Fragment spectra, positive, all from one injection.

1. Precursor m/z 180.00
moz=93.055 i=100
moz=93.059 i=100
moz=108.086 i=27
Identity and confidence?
Reads as inorganic or metal-containing ion. This scan alone may not settle the call. RT 124 s.

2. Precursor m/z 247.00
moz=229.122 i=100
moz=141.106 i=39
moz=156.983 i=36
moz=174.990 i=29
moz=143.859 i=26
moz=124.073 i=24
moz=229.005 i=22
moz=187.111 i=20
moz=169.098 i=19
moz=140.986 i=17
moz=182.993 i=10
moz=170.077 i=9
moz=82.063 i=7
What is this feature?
Reads as inorganic or metal-containing ion. This scan alone may not settle the call. RT 124 s.

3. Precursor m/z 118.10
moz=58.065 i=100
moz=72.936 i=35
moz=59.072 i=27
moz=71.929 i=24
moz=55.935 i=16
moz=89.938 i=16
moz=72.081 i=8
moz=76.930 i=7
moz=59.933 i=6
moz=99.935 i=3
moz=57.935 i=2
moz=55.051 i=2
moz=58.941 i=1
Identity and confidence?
No confident match or formula. RT 125 s.

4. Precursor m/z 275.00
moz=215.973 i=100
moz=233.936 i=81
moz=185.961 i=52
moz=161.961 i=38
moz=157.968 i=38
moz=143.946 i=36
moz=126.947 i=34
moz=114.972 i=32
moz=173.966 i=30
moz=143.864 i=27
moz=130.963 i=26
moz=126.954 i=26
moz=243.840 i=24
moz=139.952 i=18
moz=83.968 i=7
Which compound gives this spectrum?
Reads as inorganic or metal-containing ion. This scan alone may not settle the call. RT 124 s.

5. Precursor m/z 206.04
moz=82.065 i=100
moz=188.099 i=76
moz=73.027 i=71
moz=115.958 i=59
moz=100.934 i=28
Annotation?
Reads as inorganic or metal-containing ion. This scan alone may not settle the call. RT 125 s.

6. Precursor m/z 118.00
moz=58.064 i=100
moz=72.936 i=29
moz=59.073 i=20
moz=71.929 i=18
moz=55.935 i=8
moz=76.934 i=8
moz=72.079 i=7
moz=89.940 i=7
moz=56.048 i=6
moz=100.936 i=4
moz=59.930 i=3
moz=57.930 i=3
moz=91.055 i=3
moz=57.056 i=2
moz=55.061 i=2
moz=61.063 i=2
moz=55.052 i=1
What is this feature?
Reads as inorganic or metal-containing ion. This scan alone may not settle the call. RT 126 s.

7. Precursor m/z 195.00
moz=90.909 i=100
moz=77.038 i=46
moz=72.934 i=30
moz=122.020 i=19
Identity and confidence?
Reads as inorganic or metal-containing ion. This scan alone may not settle the call. RT 124 s.

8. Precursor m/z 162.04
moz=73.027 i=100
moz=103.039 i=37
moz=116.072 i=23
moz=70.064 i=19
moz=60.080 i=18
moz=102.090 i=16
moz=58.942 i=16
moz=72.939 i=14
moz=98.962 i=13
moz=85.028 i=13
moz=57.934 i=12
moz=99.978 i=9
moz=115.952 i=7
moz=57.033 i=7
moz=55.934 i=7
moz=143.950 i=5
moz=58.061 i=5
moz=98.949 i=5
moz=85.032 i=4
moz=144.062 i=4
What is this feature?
By mass alone: 103.039 C4H7O3+, 85.028 C4H5O2+. RT 125 s.

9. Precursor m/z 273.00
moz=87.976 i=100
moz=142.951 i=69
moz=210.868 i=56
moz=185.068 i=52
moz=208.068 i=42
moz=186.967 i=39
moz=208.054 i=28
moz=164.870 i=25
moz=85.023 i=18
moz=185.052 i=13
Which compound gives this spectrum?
Reads as inorganic or metal-containing ion. This scan alone may not settle the call. RT 124 s.

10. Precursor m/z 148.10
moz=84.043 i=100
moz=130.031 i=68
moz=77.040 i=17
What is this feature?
Reads as inorganic or metal-containing ion. This scan alone may not settle the call. RT 125 s.

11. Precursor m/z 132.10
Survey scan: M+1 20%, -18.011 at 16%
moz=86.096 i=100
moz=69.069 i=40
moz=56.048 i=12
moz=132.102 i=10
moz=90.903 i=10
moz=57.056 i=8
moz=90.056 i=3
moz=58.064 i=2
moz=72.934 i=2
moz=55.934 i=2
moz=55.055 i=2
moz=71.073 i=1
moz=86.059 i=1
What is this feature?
By mass alone: 86.096 C5H12N+. RT 126 s.

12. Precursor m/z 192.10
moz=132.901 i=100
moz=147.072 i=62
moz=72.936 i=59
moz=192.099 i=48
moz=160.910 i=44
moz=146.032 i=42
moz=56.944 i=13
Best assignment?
Reads as inorganic or metal-containing ion. This scan alone may not settle the call. RT 125 s.

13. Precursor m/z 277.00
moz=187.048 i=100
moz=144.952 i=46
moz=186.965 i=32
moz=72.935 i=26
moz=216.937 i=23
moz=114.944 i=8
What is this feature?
Reads as inorganic or metal-containing ion. This scan alone may not settle the call. RT 126 s.

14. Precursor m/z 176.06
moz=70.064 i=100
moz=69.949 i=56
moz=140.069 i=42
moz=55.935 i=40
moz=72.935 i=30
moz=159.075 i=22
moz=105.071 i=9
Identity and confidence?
Reads as inorganic or metal-containing ion. This scan alone may not settle the call. RT 125 s.

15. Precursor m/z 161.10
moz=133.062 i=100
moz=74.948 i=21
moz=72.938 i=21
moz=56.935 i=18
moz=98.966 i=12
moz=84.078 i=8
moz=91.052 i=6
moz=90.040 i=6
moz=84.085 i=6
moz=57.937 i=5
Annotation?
Reads as inorganic or metal-containing ion. This scan alone may not settle the call. RT 126 s.

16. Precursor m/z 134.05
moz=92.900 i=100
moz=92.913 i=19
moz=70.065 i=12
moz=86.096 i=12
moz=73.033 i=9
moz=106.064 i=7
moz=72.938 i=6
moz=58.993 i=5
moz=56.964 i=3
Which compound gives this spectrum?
Reads as inorganic or metal-containing ion. This scan alone may not settle the call. RT 125 s.

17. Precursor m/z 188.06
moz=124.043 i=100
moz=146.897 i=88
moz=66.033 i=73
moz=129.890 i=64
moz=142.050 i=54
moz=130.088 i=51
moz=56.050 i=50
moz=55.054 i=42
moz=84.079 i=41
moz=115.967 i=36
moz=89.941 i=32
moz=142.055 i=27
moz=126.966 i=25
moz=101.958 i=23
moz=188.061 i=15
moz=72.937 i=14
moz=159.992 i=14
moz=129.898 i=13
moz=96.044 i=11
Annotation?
Reads as inorganic or metal-containing ion. This scan alone may not settle the call. RT 125 s.

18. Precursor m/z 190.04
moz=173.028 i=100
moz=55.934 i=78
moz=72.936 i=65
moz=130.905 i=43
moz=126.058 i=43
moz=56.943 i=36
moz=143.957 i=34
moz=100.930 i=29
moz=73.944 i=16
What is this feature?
Reads as inorganic or metal-containing ion. This scan alone may not settle the call. RT 125 s.

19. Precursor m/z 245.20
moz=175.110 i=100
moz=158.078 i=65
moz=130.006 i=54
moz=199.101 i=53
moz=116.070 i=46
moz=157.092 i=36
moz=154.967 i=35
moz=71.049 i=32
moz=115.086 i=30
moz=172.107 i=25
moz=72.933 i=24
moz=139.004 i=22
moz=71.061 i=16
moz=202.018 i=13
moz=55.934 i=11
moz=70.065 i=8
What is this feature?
Reads as inorganic or metal-containing ion. This scan alone may not settle the call. RT 124 s.

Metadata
Organism or sample type: Mus musculus
Instrument: ABI Sciex 5600 TripleTOF
Study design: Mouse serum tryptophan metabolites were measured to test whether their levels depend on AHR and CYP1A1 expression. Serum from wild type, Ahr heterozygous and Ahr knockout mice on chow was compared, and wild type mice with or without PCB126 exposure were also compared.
Material: serum
Treatment: none (chow diet)
Genotype: Ahr heterozygous (Ahr+/-)
This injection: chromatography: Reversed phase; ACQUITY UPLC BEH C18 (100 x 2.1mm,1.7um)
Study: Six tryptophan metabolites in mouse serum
